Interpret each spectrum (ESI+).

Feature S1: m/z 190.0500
(162.0550; 78) "C9H8NO2+ (CO lost)"|(173.0295; 4)|(190.0499; 100) "C10H8NO3+ (precursor)"
-> [M+H]+ of C10H7NO3; best candidate, uncertain: Kynurenic acid, O=C(O)c1cc(=O)c2ccccc2[nH]1. Eluted at 6.1 min. Energy setting: 30.
Ranked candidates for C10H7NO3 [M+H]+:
  Kynurenic acid, O=C(O)c1cc(=O)c2ccccc2[nH]1: 0.52
  8-hydroxy-2-quinolinecarboxylic acid, O=C(O)c1ccc2cccc(O)c2n1: 0.07
  other: 0.41

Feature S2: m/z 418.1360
(152.0567; 100) "C5H6N5O+"
-> Ion C18H20N5O7+, likely [M+H]+ of C18H19N5O7; structure open. Likely class: Purine nucleosides. Eluted at 6.1 min. Energy setting: 30.

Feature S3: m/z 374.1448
(69.0336; 10) "C4H5O+"|(81.0337; 6) "C5H5O+"|(85.0285; 51) "C4H5O2+"|(87.0078; 13) "C3H3O3+"|(91.0543; 100) "C7H7+"|(97.0285; 17) "C5H5O2+"|(99.0442; 7) "C5H7O2+"|(105.0184; 45) "C3H5O4+"|(109.0285; 16) "C6H5O2+"|(127.0391; 50) "C6H7O3+"|(145.0497; 28) "C6H9O4+"|(159.0289; 13) "C6H7O5+"|(231.0501; 16) "C9H11O7+ (C7H13NO2 lost)"|(249.0600; 5) "C9H13O8+ (C7H11NO lost)"
-> Tentatively O=C(O)CC(=O)OCC1OC(OCc2ccccc2)C(O)C(O)C1O or a related isomer (C16H20O9, [M+NH4]+). Likely class: Organooxygen compounds. Eluted at 6.2 min. Energy setting: 30.
Ranked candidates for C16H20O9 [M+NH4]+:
  O=C(O)CC(=O)OCC1OC(OCc2ccccc2)C(O)C(O)C1O: 0.56
  other: 0.44

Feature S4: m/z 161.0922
(84.0445; 84) "C4H6NO+ (C2H7NO2 lost)"|(101.0710; 5) "C4H9N2O+ (C2H4O2 lost)"|(116.0707; 10) "C5H10NO2+ (CH3NO lost)"|(144.0657; 100) "C6H10NO3+ (NH3 lost)"|(161.0942; 13)
-> [M+H]+ of C6H12N2O3; best candidate, uncertain: Methyl 2,5-diamino-5-oxopentanoate, COC(=O)C(N)CCC(N)=O. Likely class: Carboxylic acids and derivatives. Eluted at 5.8 min. Energy setting: 30.
Ranked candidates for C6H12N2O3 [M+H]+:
  Methyl 2,5-diamino-5-oxopentanoate, COC(=O)C(N)CCC(N)=O: 0.64
  other: 0.36

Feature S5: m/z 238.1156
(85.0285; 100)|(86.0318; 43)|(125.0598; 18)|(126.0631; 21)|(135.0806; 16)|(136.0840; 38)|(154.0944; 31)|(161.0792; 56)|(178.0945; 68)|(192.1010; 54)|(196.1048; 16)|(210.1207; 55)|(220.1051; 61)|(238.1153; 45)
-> Composition C13H17O4+; not identified further. The selected precursor is its M+1 isotope peak. Eluted at 6.0 min. Energy setting: 30.

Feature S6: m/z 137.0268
(54.9055; 4)|(55.0182; 100) "C3H3O+ (CH6O2S lost)"|(61.0061; 4)|(65.0058; 48) "CH5OS+ (C3H4O2 lost)"|(72.8941; 4)|(73.0285; 93) "C3H5O2+ (CH4OS lost)"|(97.9923; 5)|(119.0160; 39) "C4H7O2S+ (H2O lost)"
-> Likely 3-methylsulfinylpropanoic acid, C[S+]([O-])CCC(=O)O (C4H8O3S, [M+H]+). Likely class: Sulfoxides. Eluted at 5.8 min. Energy setting: 30.
Ranked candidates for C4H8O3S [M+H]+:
  3-methylsulfinylpropanoic acid, C[S+]([O-])CCC(=O)O: 0.72
  other: 0.28

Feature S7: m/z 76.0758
(56.0498; 5)|(58.0654; 100) "C3H8N+ (H2O lost)"|(76.0757; 24) "C3H10NO+ (precursor)"
-> Likely N-Methylethanolamine, CNCCO (C3H9NO, [M+H]+). Likely class: Organonitrogen compounds. Eluted at 6.1 min. Energy setting: 30.
Ranked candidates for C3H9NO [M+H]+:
  N-Methylethanolamine, CNCCO: 0.74
  Trimethylamine N-oxide, C[N+](C)(C)[O-]: 0.04
  other: 0.22

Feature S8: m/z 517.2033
(85.0285; 8) "C4H5O2+"|(130.0652; 100) "C9H8N+"|(146.0601; 9) "C9H8NO+"|(160.0758; 13) "C10H10NO+"|(174.0551; 6) "C10H8NO2+"|(292.1177; 5) "C15H18NO5+"|(306.0974; 7) "C15H16NO6+"|(307.1052; 34) "C15H17NO6+•"|(338.1235; 21) "C16H20NO7+ (C6H13NO5 lost)"|(469.1584; 7)
-> Tentatively O=C(O)Cc1cn(C2OC(CO)C(O)C(O)C2OC2OC(CO)C(O)C(O)C2O)c2ccccc12 or a related isomer (C22H29NO12, [M+NH4]+). Eluted at 5.8 min. Energy setting: 30.

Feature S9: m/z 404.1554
(85.0285; 9) "C4H5O2+"|(145.0497; 4) "C6H9O4+"|(175.0392; 18) "C10H7O3+"|(207.0654; 100) "C11H11O4+ (C6H15NO6 lost)"|(225.0759; 39) "C11H13O5+ (C6H13NO5 lost)"
-> Tentatively Sinapic acid O-glucoside, COc1cc(C=CC(=O)O)cc(OC)c1OC1OC(CO)C(O)C(O)C1O or a related isomer (C17H22O10, [M+NH4]+). Likely class: Organooxygen compounds. Eluted at 5.8 min. Energy setting: 30.
Ranked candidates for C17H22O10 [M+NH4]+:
  Sinapic acid O-glucoside, COc1cc(C=CC(=O)O)cc(OC)c1OC1OC(CO)C(O)C(O)C1O: 0.26
  Sinapoylhexoside, COc1cc(C=CC(=O)OC2OC(CO)C(O)C(O)C2O)cc(OC)c1O: 0.26
  other: 0.48

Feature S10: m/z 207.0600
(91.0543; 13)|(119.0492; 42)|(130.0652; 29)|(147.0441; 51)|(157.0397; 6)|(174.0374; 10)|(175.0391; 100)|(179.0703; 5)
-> Small ions: 130.0652 C9H8N+, 91.0543 C7H7+. Commonly read as 130.0652 (indole methylene), though other structures fit. No confident formula. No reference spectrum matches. The spectrum may be mixed. Eluted at 6.0 min. Energy setting: 30.

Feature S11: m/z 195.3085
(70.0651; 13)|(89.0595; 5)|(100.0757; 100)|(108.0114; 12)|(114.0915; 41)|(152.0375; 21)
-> No confident formula. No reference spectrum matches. Eluted at 6.2 min. Energy setting: 30.

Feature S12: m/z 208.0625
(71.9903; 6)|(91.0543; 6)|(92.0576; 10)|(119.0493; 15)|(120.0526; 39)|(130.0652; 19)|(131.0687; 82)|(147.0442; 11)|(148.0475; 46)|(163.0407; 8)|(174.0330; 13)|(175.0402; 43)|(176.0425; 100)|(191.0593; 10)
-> Tentative composition C10H11N2OS+. The selected precursor is its M+1 isotope peak. The spectrum may be mixed. Eluted at 6.0 min. Energy setting: 30.

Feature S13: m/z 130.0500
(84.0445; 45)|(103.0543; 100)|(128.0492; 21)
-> Composition C5H8NO3+; not identified further. This scan alone may not settle the call. The spectrum may be mixed. Eluted at 6.0 min. Energy setting: 30.

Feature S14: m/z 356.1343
(85.0284; 2) "C4H5O2+"|(117.0573; 3)|(132.0809; 10) "C9H10N+"|(148.0757; 13) "C9H10NO+"|(160.0759; 9) "C10H10NO+ (C6H12O7 lost)"|(176.0706; 40) "C10H10NO2+ (C6H12O6 lost)"|(194.0809; 26) "C10H12NO3+ (C6H10O5 lost)"|(201.0553; 2)|(202.0576; 2)|(306.0843; 5)|(338.1118; 4)|(356.1340; 100) "C16H22NO8+ (precursor)"
-> Tentative composition C16H22NO8+. Eluted at 6.1 min. Energy setting: 30.

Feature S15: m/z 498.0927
(130.0652; 9) "C9H8N+"|(152.0567; 100) "C5H6N5O+"
-> Ion C18H20N5O10S+, likely [M+H]+ of C18H19N5O10S; structure open. Likely class: Purine nucleosides. Eluted at 6.0 min. Energy setting: 30.

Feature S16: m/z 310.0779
(148.0249; 100) "C5H10NS2+ (C6H10O5 lost)"|(310.0778; 8) "C11H20NO5S2+ (precursor)"
-> Tentative composition C11H20NO5S2+. Eluted at 6.0 min. Energy setting: 30.
Ranked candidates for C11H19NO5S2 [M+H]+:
  CSC=CCC(=N)SC1OC(CO)C(O)C(O)C1O (in silico): 0.12
  other: 0.88

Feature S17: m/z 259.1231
(130.0652; 8) "C9H8N+ (C9H7N lost)"|(142.0653; 2) "C10H8N+ (C8H7N lost)"|(167.0728; 1)|(217.0883; 1)|(218.0965; 1) "C16H12N+ (C2H3N lost)"|(232.1125; 1) "C17H14N+ (HCN lost)"|(242.0963; 2) "C18H12N+ (NH3 lost)"|(243.0908; 1)|(244.0996; 5) "C17H12N2+•"|(257.1075; 10)|(259.1230; 100) "C18H15N2+ (precursor)"
-> Composition C18H15N2+; not identified further. Eluted at 6.0 min. Energy setting: 30.

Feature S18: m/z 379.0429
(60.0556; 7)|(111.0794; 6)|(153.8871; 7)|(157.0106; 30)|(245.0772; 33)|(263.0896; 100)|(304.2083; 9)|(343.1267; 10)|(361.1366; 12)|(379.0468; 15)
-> Composition C15H16KO9+; not identified further. This ion alone may not settle the call. Eluted at 6.1 min. Energy setting: 30.

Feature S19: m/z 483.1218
(130.0652; 28) "C9H8N+"|(174.0372; 5) "C10H8NS+"|(207.0588; 100) "C10H11N2OS+"|(369.1116; 15)
-> Tentative composition C16H27N4O9S2+. Eluted at 6.0 min. Energy setting: 30.

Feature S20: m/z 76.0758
(56.0498; 5)|(58.0655; 100) "C3H8N+ (H2O lost)"|(76.0758; 23) "C3H10NO+ (precursor)"
-> Likely N-Methylethanolamine, CNCCO (C3H9NO, [M+H]+). Likely class: Organonitrogen compounds. Eluted at 6.2 min. Energy setting: 30.
Ranked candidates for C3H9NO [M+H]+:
  N-Methylethanolamine, CNCCO: 0.74
  Trimethylamine N-oxide, C[N+](C)(C)[O-]: 0.04
  other: 0.22

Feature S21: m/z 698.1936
(175.0392; 17) "C10H7O3+"|(207.0654; 100) "C11H11O4+"
-> Ion C30H36NO18+, likely [M+NH4]+ of C30H32O18; structure open. Eluted at 5.9 min. Energy setting: 30.

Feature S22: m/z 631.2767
(166.0863; 59) "C9H12NO2+"|(297.1237; 35) "C17H17N2O3+"|(299.1392; 82) "C17H19N2O3+"|(311.1396; 20) "C18H19N2O3+"|(315.1338; 54) "C17H19N2O4+"|(325.1185; 20) "C18H17N2O4+"|(337.1184; 57) "C19H17N2O4+"|(448.1847; 23) "C22H28N2O8+•"|(449.1943; 23) "C25H27N3O5+•"|(450.2024; 26) "C25H28N3O5+ (C9H11NO3 lost)"|(464.2182; 100) "C26H30N3O5+ (C8H9NO3 lost)"|(490.1972; 43) "C27H28N3O6+ (C7H11NO2 lost)"|(587.2861; 22) "C33H39N4O6+ (CO2 lost)"|(613.2659; 69) "C34H37N4O7+ (H2O lost)"
-> Tentatively Brassica napus non-fluorescent chlorophyll catabolite 3, C=CC1=C(C)C(Cc2[nH]c(C3c4[nH]c(Cc5[nH]c(C=O)c(C)c5CCO)c(C)c4C(=O)C3C(=O)O)c(CCC(=O)O)c2C)NC1=O or a related isomer (C34H38N4O8, [M+H]+). Likely class: Tetrapyrroles and derivatives. Eluted at 5.8 min. Energy setting: 30.
Ranked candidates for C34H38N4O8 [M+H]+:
  Brassica napus non-fluorescent chlorophyll catabolite 3, C=CC1=C(C)C(Cc2[nH]c(C3c4[nH]c(Cc5[nH]c(C=O)c(C)c5CCO)c(C)c4C(=O)C3C(=O)O)c(CCC(=O)O)c2C)NC1=O: 0.42
  other: 0.58

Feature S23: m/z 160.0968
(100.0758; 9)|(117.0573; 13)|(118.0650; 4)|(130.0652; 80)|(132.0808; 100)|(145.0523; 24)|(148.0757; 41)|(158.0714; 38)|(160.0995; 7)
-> Composition C7H14NO3+; not identified further. This scan alone may not settle the call. The spectrum may be mixed. Eluted at 6.0 min. Energy setting: 30.

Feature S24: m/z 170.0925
(83.0855; 5) "C6H11+ (CHN3O2 lost)"|(97.1012; 8)|(107.0856; 7)|(110.0713; 100) "C5H8N3+ histidine immonium"|(125.0963; 8)|(170.0935; 36) "C7H12N3O2+ (precursor)"
-> Likely Histidine methyl ester, COC(=O)C(N)Cc1c[nH]cn1 (C7H11N3O2, [M+H]+). Likely class: Carboxylic acids and derivatives. Eluted at 6.1 min. Energy setting: 30.
Ranked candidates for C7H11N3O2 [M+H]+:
  Histidine methyl ester, COC(=O)C(N)Cc1c[nH]cn1: 0.78
  other: 0.22

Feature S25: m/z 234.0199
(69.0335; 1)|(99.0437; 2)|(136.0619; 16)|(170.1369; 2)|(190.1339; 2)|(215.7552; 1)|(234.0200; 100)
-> Composition C6H13KNO4S+; not identified further. This ion alone may not settle the call. Eluted at 6.2 min. Energy setting: 30.

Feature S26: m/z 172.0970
(126.0914; 100) "C7H12NO+ (CH2O2 lost)"|(172.0969; 25) "C8H14NO3+ (precursor)"
-> Ion C8H14NO3+, likely [M+H]+ of C8H13NO3; structure open. This scan alone may not settle the call. Eluted at 5.9 min. Energy setting: 30.
Ranked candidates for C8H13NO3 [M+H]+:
  Levetiracetam acid, CCC(C(=O)O)N1CCCC1=O: 0.36
  2-hexenoylglycine, CCCC=CC(=O)C(N)C(=O)O: 0.04
  other: 0.60

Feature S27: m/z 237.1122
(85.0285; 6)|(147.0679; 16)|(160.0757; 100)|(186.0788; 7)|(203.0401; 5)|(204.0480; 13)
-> Composition C13H17O4+; not identified further. This scan alone may not settle the call. Much of the strong signal is not assigned to this ion. The spectrum may be mixed. Eluted at 6.0 min. Energy setting: 30.

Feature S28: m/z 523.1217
(275.0677; 3) "C13H16KO4+"|(479.1319; 17) "C21H28KO10+ (CO2 lost)"|(523.1212; 100) "C22H28KO12+ (precursor)"
-> Ion C22H28KO12+, likely [M+K]+ of C22H28O12; structure open. This ion alone may not settle the call. Eluted at 6.1 min. Energy setting: 30.

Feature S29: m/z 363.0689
(119.0493; 7) "C8H7O+"|(147.0442; 11) "C9H7O2+ coumaroyl acylium"|(157.0108; 57) "C4H6NaO5+"|(175.0391; 50) "C10H7O3+ (C5H9NaO6 lost)"|(207.0654; 98) "C11H11O4+ (piece *C(=O)C=Cc1cc(OC)c(O)c(OC)c1)"|(229.0473; 100) "C11H10NaO4+ (C4H6O5 lost)"|(363.0681; 14) "C15H16NaO9+ (precursor)"
-> Likely Sinapoyl malate, COc1cc(C=CC(=O)OC(CC(=O)O)C(=O)O)cc(OC)c1O (C15H16O9, [M+Na]+). Likely class: Cinnamic acids and derivatives. Eluted at 5.9 min. Energy setting: 30.
Ranked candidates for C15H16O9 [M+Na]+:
  Sinapoyl malate, COc1cc(C=CC(=O)OC(CC(=O)O)C(=O)O)cc(OC)c1O: 0.83
  other: 0.17

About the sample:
Species: Arabidopsis thaliana
MS platform: Thermo Q Exactive HF hybrid Orbitrap
Material: plant tissue
Method: HILIC amide, positive mode
Study: Arabidopsis Nit1 knockout metabolomics
